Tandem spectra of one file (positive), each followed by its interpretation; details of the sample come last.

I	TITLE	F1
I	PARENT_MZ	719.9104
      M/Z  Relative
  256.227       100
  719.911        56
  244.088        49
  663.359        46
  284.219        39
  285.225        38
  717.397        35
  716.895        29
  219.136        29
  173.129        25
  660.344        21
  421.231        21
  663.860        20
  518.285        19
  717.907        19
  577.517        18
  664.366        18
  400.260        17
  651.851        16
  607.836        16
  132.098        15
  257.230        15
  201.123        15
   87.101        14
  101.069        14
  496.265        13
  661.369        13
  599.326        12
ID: Mass differences fit C5H8 to 651.851. Small ions: 101.069 C4H9N2O+. It comes off at 6.8 min.

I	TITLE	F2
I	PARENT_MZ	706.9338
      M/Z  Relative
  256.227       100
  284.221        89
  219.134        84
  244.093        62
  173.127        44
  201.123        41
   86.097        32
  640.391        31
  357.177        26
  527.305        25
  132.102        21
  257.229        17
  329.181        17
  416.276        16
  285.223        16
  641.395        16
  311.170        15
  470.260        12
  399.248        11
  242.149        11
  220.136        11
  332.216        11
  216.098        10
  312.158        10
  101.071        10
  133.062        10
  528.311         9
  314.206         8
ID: Small ions: 101.071 C4H9N2O+, 86.097 C5H12N+. Possible markers: 86.097 (leucine or isoleucine immonium). It comes off at 6.8 min.

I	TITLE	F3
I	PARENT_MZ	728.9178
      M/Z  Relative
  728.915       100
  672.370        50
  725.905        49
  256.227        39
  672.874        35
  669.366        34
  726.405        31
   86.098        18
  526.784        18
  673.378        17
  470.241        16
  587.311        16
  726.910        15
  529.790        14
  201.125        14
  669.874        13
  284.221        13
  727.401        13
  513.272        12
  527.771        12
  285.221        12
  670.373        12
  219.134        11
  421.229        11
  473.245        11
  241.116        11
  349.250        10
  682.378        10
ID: Small ions: 86.098 C5H12N+. Possible markers: 86.098 (leucine or isoleucine immonium). It comes off at 6.8 min.

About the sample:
Source given for the study: environmental samples
Mass spectrometer: maXis
Study design: Bacteria isolated from several cave sites were profiled by untargeted LC-MS/MS metabolomics. Samples were run on multi-well plates together with blank and wash runs.
Preparation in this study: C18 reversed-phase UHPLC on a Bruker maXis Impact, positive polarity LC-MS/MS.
Setting: cave
Material: bacterial isolate
Dataset: Cave Bacteria Metabolic Profiling
Accession: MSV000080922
